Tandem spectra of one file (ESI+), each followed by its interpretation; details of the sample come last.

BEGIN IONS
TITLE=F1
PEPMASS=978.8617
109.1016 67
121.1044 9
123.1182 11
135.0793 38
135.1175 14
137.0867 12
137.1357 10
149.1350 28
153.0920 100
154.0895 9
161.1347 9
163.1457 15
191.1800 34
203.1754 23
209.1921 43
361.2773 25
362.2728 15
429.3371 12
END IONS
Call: Small ions: 109.1016 C8H13+. No confident formula. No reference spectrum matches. tR 550 s. CE 20.

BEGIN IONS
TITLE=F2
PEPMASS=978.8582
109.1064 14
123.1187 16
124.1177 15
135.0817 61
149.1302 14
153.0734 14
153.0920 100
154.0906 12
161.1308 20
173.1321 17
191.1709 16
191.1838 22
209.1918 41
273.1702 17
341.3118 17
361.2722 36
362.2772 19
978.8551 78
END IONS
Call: Small ions: 173.1321 C13H17+. No confident formula. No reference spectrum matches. tR 552 s. CE 20.

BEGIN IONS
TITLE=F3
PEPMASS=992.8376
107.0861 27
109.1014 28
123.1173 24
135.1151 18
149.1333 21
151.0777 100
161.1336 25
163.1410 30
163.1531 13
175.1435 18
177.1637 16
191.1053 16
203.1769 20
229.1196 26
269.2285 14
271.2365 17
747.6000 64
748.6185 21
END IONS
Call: Small ions: 123.1173 C9H15+, 109.1014 C8H13+, 107.0861 C8H11+. No confident formula. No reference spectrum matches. tR 551 s. CE 20.

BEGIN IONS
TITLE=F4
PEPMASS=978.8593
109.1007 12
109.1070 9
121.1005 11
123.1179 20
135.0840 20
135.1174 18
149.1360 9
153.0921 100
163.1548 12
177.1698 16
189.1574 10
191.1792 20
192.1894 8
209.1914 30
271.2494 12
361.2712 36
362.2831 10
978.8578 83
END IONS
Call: Small ions: 163.1548 C6H19N4O+, 135.1174 C10H15+, 109.1007 C8H13+. No confident formula. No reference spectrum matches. tR 551 s. CE 20.

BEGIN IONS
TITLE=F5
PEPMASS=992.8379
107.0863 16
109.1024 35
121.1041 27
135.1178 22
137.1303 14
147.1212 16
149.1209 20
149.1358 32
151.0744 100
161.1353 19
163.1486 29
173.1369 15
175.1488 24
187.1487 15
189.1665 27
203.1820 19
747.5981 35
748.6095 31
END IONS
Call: Small ions: 163.1486 C12H19+. No confident formula. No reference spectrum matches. tR 554 s. CE 20.

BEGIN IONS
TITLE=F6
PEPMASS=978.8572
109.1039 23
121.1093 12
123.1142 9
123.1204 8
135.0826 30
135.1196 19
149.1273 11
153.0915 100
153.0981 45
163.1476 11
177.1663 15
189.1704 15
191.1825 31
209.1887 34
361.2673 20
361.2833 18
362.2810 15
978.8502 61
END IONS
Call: Small ions: 163.1476 C12H19+, 153.0915 C9H13O2+. No confident formula. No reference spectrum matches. tR 548 s. CE 20.

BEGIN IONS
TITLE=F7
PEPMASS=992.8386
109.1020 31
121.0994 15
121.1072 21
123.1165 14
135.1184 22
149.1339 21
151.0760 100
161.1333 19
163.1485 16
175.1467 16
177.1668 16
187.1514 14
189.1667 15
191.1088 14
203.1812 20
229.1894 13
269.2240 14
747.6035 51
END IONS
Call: Small ions: 163.1485 C12H19+, 123.1165 C9H15+. No confident formula. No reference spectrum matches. tR 555 s. CE 20.

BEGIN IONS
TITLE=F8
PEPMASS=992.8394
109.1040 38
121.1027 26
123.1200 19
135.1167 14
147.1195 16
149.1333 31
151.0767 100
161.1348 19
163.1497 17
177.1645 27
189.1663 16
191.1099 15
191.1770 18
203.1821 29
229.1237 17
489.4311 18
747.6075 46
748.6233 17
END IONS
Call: Small ions: 135.1167 C10H15+. No confident formula. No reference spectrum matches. tR 553 s. CE 20.

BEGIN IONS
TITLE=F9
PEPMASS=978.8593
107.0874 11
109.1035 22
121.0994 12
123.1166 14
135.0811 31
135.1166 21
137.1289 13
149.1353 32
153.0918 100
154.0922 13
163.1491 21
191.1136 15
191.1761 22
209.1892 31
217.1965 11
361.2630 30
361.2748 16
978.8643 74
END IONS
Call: Small ions: 135.1166 C10H15+, 123.1166 C9H15+. No confident formula. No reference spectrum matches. tR 551 s. CE 20.

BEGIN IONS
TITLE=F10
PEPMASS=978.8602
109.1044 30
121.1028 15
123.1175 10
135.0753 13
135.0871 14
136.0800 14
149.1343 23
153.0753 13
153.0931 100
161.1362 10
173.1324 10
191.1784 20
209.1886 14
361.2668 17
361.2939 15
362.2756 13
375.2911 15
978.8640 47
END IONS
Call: Small ions: 173.1324 C13H17+. No confident formula. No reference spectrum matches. tR 554 s. CE 20.

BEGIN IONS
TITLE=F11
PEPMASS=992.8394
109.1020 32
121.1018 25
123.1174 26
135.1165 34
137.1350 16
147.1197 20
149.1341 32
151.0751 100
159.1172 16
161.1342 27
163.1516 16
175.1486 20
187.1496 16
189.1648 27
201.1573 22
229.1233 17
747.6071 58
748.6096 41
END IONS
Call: Small ions: 159.1172 C12H15+, 135.1165 C10H15+, 123.1174 C9H15+. No confident formula. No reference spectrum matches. tR 553 s. CE 20.

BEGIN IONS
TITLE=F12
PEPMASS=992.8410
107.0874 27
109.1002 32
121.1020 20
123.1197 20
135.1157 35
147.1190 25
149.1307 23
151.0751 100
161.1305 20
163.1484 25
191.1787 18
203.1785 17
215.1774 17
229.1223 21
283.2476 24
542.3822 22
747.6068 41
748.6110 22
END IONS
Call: Small ions: 163.1484 C12H19+. No confident formula. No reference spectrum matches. tR 551 s. CE 20.

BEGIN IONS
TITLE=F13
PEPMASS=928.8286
121.1014 7
161.1287 6
263.2303 8
369.3384 5
459.3688 5 C26H51O6+
599.4689 21
599.5117 100
600.5103 45 C39H68O4+•
601.5007 7
631.5585 91
631.5803 38
632.5751 61 C41H76O4+•
633.5734 13
633.5988 8
911.8047 18 C59H107O6+ (loss of NH3)
912.8287 8
913.7930 5
928.8299 32 C59H110NO6+ precursor
END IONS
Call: Composition C59H110NO6+; not identified further. Likely class: Glycerolipids. This scan alone may not settle the call. (p = 0.97). tR 549 s. CE 20.

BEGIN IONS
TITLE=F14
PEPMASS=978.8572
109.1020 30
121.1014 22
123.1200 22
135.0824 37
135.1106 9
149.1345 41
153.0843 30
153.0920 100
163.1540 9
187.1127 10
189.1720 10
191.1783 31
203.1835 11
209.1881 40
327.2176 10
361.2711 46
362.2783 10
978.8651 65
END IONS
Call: No confident formula. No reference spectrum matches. tR 548 s. CE 20.

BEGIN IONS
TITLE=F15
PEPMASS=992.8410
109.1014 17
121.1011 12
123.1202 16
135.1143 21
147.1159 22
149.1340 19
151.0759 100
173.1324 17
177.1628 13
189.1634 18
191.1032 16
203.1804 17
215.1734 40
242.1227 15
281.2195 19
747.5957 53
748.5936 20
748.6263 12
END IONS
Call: Small ions: 173.1324 C13H17+, 151.0759 C9H11O2+, 109.1014 C8H13+. No confident formula. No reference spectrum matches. tR 550 s. CE 20.

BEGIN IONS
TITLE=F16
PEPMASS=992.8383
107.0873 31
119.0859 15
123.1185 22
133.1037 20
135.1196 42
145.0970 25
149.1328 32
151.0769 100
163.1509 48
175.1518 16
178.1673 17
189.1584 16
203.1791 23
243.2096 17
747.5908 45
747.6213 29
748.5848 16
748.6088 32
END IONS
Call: Small ions: 149.1328 C11H17+, 145.0970 C6H13N2O2+, 119.0859 C9H11+. No confident formula. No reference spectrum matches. tR 552 s. CE 20.

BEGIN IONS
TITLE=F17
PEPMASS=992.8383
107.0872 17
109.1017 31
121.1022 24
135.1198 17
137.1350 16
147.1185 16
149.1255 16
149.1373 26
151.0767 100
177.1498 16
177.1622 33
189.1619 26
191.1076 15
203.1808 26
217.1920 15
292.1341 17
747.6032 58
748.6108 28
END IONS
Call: Small ions: 109.1017 C8H13+. No confident formula. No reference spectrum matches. tR 552 s. CE 20.

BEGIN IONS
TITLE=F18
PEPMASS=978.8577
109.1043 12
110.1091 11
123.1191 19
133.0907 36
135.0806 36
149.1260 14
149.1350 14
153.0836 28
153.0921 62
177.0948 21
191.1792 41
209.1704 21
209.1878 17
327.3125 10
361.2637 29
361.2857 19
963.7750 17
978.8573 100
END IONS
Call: Small ions: 135.0806 C9H11O+. No confident formula. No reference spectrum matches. tR 553 s. CE 20.

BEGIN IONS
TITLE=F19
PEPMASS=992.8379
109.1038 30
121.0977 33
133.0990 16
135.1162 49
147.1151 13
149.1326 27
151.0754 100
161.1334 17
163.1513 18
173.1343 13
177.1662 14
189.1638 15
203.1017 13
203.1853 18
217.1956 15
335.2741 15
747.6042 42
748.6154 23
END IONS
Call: Small ions: 151.0754 C9H11O2+, 149.1326 C11H17+. No confident formula. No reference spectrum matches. tR 554 s. CE 20.

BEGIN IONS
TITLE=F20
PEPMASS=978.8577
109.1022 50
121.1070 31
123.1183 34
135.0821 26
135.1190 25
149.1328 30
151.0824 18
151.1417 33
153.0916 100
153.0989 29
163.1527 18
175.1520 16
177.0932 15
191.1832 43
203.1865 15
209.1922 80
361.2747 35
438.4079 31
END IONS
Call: Small ions: 153.0916 C9H13O2+, 149.1328 C11H17+. No confident formula. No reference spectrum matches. tR 553 s. CE 20.

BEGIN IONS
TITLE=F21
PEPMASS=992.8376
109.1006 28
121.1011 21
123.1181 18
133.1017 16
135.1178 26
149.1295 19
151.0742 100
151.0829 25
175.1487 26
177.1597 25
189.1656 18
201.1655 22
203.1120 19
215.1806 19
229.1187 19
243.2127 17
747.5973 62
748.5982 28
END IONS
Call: Small ions: 133.1017 C10H13+, 109.1006 C8H13+. No confident formula. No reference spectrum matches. tR 551 s. CE 20.

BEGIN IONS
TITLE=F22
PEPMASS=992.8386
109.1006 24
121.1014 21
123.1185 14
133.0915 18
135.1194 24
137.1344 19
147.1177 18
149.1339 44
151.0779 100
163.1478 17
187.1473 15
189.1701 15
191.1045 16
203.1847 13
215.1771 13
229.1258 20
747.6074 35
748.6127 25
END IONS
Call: Small ions: 163.1478 C12H19+, 109.1006 C8H13+. No confident formula. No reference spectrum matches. tR 554 s. CE 20.

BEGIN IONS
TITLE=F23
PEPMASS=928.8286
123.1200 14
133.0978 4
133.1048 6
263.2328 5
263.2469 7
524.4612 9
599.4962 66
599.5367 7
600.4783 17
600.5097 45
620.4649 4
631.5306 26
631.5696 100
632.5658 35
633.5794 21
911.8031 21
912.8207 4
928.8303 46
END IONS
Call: Composition C59H110NO6+; not identified further. This scan alone may not settle the call. tR 549 s. CE 20.

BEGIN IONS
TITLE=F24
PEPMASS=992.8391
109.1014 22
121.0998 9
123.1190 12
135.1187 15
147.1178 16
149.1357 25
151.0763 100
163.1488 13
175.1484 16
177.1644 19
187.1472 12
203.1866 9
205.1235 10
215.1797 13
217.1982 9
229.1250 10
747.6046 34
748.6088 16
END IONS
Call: Small ions: 109.1014 C8H13+. No confident formula. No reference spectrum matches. tR 555 s. CE 20.

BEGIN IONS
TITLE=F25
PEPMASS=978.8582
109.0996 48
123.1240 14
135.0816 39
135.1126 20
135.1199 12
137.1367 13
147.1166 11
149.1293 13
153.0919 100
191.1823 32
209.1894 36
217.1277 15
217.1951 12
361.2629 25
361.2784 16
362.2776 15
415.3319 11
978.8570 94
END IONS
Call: Small ions: 147.1166 C11H15+, 135.1126 C5H15N2O2+. No confident formula. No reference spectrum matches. tR 552 s. CE 20.

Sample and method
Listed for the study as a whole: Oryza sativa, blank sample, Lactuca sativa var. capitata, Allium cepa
Acquired on: Waters Xevo G2 Q-Tof
Sample metadata: organism: Allium fistulosum; growth med: soil (promix and vermiculite); cultivar: White star; tissue: leaf, stem
Study: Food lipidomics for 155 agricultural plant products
